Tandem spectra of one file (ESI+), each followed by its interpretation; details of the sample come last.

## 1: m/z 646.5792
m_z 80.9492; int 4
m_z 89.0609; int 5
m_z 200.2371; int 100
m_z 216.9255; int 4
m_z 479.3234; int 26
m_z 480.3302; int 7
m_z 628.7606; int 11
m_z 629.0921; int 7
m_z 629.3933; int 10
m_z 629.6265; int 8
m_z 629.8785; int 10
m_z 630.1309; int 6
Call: Likely inorganic or metal-containing ion. This scan alone may not settle the call. Retention 7.7 min.

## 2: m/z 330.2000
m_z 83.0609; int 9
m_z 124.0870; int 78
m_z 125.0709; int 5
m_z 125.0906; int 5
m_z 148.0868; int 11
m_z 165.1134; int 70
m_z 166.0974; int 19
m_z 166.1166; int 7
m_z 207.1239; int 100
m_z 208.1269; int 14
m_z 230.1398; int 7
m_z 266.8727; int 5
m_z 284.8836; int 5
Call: Small ions: 148.0868 C8H10N3+, 83.0609 C4H7N2+. No confident formula. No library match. Retention 7.7 min.

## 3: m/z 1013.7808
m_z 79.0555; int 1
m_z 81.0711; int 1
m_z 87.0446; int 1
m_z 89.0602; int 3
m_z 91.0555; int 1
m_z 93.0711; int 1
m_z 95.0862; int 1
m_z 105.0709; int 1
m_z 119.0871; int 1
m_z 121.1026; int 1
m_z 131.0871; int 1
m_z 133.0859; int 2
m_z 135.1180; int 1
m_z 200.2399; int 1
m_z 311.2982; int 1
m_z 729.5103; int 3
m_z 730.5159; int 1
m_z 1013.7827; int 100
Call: Small ions: 135.1180 C10H15+, 105.0709 C8H9+, 95.0862 C7H11+, 93.0711 C7H9+, 89.0602 C4H9O2+, 87.0446 C4H7O2+, 81.0711 C6H9+. No confident formula. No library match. Retention 7.7 min.

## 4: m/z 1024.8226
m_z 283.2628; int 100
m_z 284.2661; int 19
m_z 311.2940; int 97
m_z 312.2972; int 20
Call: Ion formula probably C56H114NO14+. Retention 7.7 min.
Chance of each structure for C56H110O14 [M+NH4]+: CCCCCCCCCCCCCCCCCC(=O)OCCOCCOCCOCCOCCOCCOCCOCCOCCOCCOCCOC(=O)CCCCCCCCCCCCCCC (53%) | something else (47%)
Peak assignments: 283.2628 = C18H35O2+ | 311.2940 = C20H39O2+

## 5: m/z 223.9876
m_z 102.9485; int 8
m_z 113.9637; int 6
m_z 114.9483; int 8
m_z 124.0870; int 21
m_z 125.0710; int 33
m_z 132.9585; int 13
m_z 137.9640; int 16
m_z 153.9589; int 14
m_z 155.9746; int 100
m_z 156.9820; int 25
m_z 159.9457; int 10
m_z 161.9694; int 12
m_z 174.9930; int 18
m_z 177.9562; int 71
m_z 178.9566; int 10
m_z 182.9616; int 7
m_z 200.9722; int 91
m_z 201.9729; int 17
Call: Likely inorganic or metal-containing ion. Retention 7.7 min.

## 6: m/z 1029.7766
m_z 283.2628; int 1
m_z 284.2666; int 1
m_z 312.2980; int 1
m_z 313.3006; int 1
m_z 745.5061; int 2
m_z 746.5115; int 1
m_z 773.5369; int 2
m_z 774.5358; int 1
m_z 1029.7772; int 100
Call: [M+Na]+ of C56H110O14; a weak lead is CCCCCCCCCCCCCCCCCC(=O)OCCOCCOCCOCCOCCOCCOCCOCCOCCOCCOCCOC(=O)CCCCCCCCCCCCCCC or something close to it. Retention 7.6 min.

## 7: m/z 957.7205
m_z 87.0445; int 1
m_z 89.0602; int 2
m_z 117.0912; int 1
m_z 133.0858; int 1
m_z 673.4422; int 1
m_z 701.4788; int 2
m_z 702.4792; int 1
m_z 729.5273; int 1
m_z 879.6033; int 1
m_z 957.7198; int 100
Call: C52H102NaO13+; most likely C52H102O13 as [M+Na]+. No structure assigned. Class: Glycerolipids. This ion alone may not settle the call. Retention 7.7 min.
Peak assignments: 87.0445 = C4H7O2+ | 117.0912 = C6H13O2+ | 701.4788 = C36H70NaO11+ | 957.7198 = C52H102NaO13+ (precursor)

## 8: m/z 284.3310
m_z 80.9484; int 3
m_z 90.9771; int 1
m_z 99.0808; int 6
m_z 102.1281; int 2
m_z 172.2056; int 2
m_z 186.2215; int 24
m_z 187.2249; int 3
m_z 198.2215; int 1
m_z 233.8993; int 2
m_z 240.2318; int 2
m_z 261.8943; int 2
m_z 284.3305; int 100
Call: Ion formula probably C19H42N+. This scan alone may not settle the call. Retention 7.7 min.
Peak assignments: 102.1281 = C6H16N+ loss of C13H26 | 172.2056 = C11H26N+ loss of C8H16 | 186.2215 = C12H28N+ loss of C7H14 | 198.2215 = C13H28N+ loss of C6H14 | 284.3305 = C19H42N+ (precursor)

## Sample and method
Organism or sample type: Homo sapiens
Acquired on: Q Exactive
Preparation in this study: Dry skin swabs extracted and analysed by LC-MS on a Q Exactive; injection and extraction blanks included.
Material: skin swab, left hip (dry swab)
Clinical group: pre rupture
Time: 4 days since placement
Project: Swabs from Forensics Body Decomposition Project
